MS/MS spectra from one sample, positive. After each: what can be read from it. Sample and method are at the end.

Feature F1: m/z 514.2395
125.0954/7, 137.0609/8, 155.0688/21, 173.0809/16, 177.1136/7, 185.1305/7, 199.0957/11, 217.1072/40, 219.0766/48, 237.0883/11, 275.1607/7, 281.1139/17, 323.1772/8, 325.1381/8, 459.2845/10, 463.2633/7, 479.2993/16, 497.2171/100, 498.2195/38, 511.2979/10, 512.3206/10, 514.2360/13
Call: Tentative formulas, best first: C26H37NNaO8+ (73% of fragment height). Retention 249 s.

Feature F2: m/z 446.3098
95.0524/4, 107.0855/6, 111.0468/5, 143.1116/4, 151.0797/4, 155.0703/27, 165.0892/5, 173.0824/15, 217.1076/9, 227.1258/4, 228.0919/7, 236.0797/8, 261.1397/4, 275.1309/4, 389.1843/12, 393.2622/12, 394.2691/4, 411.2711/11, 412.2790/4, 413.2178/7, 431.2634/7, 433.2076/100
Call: Precursor loses H2O + NH3 to 411.2711. Low-mass fragments fit 107.0855 C8H11+. Retention 252 s.

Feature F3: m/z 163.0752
102.9691/4, 105.0336/67 (C7H5O+ (C3H6O lost)), 106.0346/6, 107.0527/5, 108.0328/8, 125.0105/3, 127.0425/7, 127.0989/5, 131.0519/8, 163.0753/100 (C10H11O2+ precursor)
Call: Likely formula C10H10O2 ([M+H]+, ion C10H11O2+). Retention 255 s.
Ranked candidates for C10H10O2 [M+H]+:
  [6-(2-methoxyethenyl)cyclohexa-2,4-dien-1-ylidene]methanone, COC=CC1C=CC=CC1=C=O, p=27%
  5-ethoxy-2-benzofuran, CCOc1ccc2cocc2c1, p=19%
  Benzoylacetone, CC(=O)CC(=O)c1ccccc1, p=13%
  Allyl benzoate, C=CCOC(=O)c1ccccc1, p=7%
  not listed, p=34%

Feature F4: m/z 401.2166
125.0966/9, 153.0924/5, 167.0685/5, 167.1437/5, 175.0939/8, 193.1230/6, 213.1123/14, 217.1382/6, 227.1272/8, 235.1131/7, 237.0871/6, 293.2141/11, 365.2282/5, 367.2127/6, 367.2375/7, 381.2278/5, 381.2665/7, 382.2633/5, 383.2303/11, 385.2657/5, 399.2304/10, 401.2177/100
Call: Tentative composition C20H33O8+. This ion alone may not settle the call. Retention 257 s.

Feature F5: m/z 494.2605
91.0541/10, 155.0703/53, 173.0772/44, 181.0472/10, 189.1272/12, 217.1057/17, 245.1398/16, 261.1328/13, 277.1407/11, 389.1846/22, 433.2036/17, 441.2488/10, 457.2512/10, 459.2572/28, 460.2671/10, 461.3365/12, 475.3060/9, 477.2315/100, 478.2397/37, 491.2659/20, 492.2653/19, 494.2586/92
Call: Precursor loses NH3 to 477.2315. Low-mass fragments fit 91.0541 C7H7+. Retention 259 s.

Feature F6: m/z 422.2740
107.0869/5, 125.0962/15 (C8H13O+), 143.1057/5 (C8H15O2+), 153.0891/5, 171.1024/9 (C9H15O3+), 171.1433/2, 189.1117/23 (C9H17O4+), 213.1127/2, 217.1422/28 (C11H21O4+), 218.1460/6, 227.1285/24 (C12H19O4+), 245.1383/37 (C12H21O5+), 246.1421/6, 369.2271/20 (C20H33O6+ (2 H2O + NH3 lost)), 370.2335/5, 387.2372/100 (C20H35O7+ (H2O + NH3 lost)), 388.2390/27, 389.2455/5, 402.2239/2, 405.2510/10 (C20H37O8+ (NH3 lost)), 406.2533/4, 420.2506/3
Call: Tentative composition C20H40NO8+. Retention 260 s.

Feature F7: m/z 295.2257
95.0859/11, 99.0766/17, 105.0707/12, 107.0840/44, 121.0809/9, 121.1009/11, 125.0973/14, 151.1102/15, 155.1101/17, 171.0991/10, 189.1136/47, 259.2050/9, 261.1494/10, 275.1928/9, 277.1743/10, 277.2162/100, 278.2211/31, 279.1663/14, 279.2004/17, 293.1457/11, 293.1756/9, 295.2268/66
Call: Ion formula C18H31O3+; adduct and structure open. Retention 261 s.

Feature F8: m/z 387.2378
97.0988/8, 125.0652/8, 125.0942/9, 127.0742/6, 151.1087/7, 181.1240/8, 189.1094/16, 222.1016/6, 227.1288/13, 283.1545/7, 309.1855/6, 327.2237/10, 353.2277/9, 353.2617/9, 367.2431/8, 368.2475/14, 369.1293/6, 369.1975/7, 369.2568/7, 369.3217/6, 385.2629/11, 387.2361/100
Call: Tentative composition C20H35O7+. Retention 262 s.

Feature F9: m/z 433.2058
123.0814/4 (C8H11O+), 125.0979/5, 133.1049/3, 155.0707/45 (C8H11O3+), 156.0736/9, 161.0946/3, 173.0803/22 (C8H13O4+), 175.1103/4 (C12H15O+), 191.1033/4, 209.0798/5 (C11H13O4+), 209.1158/5 (C12H17O3+), 217.1052/9 (C10H17O5+), 227.1291/6 (C12H19O4+), 243.1209/5 (C12H19O5+), 245.1364/6 (C12H21O5+), 389.1763/9, 397.2279/6, 413.2170/5, 415.2536/4, 417.2638/5, 431.2381/6, 433.2078/100 (C20H33O10+ precursor)
Call: Likely formula C20H32O10 ([M+H]+, ion C20H33O10+). A better scan would help confirm this. Retention 262 s.
Ranked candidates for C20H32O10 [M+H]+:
  1,4,7,14,17,20-hexaoxacyclohexacosane-8,13,21,26-tetrone, O=C1CCCCC(=O)OCCOCCOC(=O)CCCCC(=O)OCCOCCO1, p=40%
  not listed, p=60%

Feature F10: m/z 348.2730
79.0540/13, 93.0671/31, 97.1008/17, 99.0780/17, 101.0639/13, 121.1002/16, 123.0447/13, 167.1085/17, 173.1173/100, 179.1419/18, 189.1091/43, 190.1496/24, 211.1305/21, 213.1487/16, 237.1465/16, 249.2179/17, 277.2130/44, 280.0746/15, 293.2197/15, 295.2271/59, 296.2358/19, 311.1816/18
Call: Ion formula C18H38NO5+; adduct and structure open. A better scan would help confirm this. Some main peaks are unassigned, so the spectrum may be mixed. Retention 263 s.

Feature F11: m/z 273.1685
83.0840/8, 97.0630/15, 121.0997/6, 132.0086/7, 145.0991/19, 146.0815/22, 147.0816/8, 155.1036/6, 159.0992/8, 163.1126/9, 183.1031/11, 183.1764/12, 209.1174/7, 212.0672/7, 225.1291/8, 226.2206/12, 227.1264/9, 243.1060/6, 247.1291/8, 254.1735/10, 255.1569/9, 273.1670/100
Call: Tentative composition C14H25O5+. A better scan would help confirm this. Retention 265 s.

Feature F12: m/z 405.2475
97.1015/12 (C7H13+), 125.0940/29, 153.0879/10, 168.0671/13, 171.1051/11, 177.1299/9, 179.0714/9 (C10H11O3+), 189.1140/13, 205.0996/9 (C16H13+), 217.1426/20 (C11H21O4+), 227.1280/31 (C12H19O4+), 229.1418/25 (C12H21O4+), 245.1413/40, 246.1409/17, 249.1514/9, 256.1010/9, 293.2050/14, 369.2296/48 (C20H33O6+ (2 H2O lost)), 387.2368/100 (C20H35O7+ (H2O lost)), 388.2422/15, 389.2527/8, 403.2159/12
Call: Tentative composition C20H37O8+. Retention 265 s.

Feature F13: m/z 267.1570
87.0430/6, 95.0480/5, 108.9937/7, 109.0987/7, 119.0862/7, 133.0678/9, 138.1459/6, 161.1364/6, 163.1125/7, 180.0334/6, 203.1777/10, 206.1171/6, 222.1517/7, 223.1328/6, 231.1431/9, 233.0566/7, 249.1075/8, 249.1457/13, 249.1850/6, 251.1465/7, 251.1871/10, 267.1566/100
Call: Tentative composition C15H23O4+. A better scan would help confirm this. Retention 265 s.

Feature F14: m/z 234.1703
97.1028/3, 107.0854/2, 111.0457/3, 120.0770/2, 125.0190/2, 125.0959/13 (C8H13O+), 133.0687/2, 135.0842/3, 137.0956/2, 153.0909/5 (C9H13O2+ (C2H11NO2 lost)), 155.0842/2, 170.1271/7, 171.1020/3, 172.1046/3, 173.0816/6, 175.1512/2, 189.1173/4, 199.1339/8 (C11H19O3+ (H2O + NH3 lost)), 217.1089/24, 217.1436/100 (C11H21O4+ (NH3 lost)), 218.1104/6, 218.1481/12
Call: [M+NH4]+ of C11H20O4; best candidate, uncertain: azelaic acid monoethyl ester, CCOC(=O)CCCCCCCC(=O)O. A better scan would help confirm this. Retention 267 s.
Ranked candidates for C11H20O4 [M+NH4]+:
  azelaic acid monoethyl ester, CCOC(=O)CCCCCCCC(=O)O, p=58%
  not listed, p=42%

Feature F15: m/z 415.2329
97.0997/6, 111.0806/1 (C7H11O+), 125.0968/9 (C8H13O+), 127.1161/2, 171.1013/5 (C9H15O3+), 172.1036/2, 181.0511/2, 189.1140/13, 190.1172/3, 217.1404/2, 227.1277/20 (C12H19O4+), 228.1323/4, 245.1424/2, 335.2242/2, 379.2133/2 (C21H31O6+ (2 H2O lost)), 379.2514/2, 395.2771/2, 397.2238/5 (C21H33O7+ (H2O lost)), 398.2278/2, 399.2307/2, 413.2603/2, 415.2332/100 (C21H35O8+ precursor)
Call: Tentative composition C21H35O8+. Possibly formed in the source. Retention 268 s.

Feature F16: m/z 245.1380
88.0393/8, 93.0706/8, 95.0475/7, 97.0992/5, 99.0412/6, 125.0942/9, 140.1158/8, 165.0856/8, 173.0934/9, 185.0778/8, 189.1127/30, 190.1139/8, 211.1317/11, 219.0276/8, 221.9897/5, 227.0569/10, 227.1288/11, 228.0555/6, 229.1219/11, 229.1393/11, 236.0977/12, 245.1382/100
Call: Tentative composition C12H21O5+. A better scan would help confirm this. Retention 268 s.

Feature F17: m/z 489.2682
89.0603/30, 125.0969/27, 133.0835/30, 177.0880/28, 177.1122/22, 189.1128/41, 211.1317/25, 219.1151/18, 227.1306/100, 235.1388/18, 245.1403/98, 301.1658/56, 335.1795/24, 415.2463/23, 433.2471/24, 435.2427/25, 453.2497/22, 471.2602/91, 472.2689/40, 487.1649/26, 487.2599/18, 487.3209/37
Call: Tentative composition C24H41O10+. A better scan would help confirm this. Retention 270 s.

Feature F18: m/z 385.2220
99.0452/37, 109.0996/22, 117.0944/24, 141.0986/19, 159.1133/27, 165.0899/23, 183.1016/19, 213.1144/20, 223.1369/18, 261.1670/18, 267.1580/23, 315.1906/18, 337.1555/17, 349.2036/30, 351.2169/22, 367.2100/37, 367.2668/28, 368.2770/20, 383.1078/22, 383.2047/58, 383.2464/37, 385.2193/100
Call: Tentative composition C20H33O7+. Some main peaks are unassigned, so the spectrum may be mixed. Retention 271 s.

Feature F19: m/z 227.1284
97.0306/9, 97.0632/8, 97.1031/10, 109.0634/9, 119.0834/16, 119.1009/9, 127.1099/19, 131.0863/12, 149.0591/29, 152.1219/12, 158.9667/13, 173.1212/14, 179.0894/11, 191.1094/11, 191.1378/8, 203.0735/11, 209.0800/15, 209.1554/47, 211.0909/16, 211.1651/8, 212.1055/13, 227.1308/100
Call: No confident match or formula. Retention 272 s.

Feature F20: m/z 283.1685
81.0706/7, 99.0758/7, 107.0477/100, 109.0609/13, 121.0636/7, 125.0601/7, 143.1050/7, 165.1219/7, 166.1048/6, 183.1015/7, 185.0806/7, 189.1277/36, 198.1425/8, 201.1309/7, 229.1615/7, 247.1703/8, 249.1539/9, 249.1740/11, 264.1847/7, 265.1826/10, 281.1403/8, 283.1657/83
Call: Low-mass fragments fit 165.1219 C6H17N2O3+, 81.0706 C6H9+. Retention 272 s.

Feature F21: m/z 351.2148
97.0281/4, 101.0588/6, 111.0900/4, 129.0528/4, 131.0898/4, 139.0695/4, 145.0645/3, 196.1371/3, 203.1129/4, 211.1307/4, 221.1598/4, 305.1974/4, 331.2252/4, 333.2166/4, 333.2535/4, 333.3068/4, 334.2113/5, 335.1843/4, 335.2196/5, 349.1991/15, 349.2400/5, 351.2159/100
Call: Tentative composition C20H31O5+. A better scan would help confirm this. Retention 275 s.

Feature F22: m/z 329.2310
95.0497/7 (C6H7O+), 97.1017/7 (C7H13+), 99.0787/6, 139.1106/7 (C9H15O+), 149.0602/17 (C9H9O2+), 153.0886/7, 157.1205/34, 167.1073/17 (C10H15O2+), 173.1177/18 (C9H17O3+), 189.1107/7 (C9H17O4+), 193.1227/14, 205.1231/6, 211.1314/49 (C12H19O3+), 212.1319/6, 275.1996/6 (C18H27O2+ (3 H2O lost)), 293.2111/48 (C18H29O3+ (2 H2O lost)), 294.2137/11, 295.2244/17, 311.2220/52 (C18H31O4+ (H2O lost)), 312.2227/9, 313.2303/6, 327.2632/100
Call: Ion formula C18H33O5+; adduct and structure open. Retention 276 s.

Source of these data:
Organism listed for the study: Homo sapiens
MS platform: maXis
Preparation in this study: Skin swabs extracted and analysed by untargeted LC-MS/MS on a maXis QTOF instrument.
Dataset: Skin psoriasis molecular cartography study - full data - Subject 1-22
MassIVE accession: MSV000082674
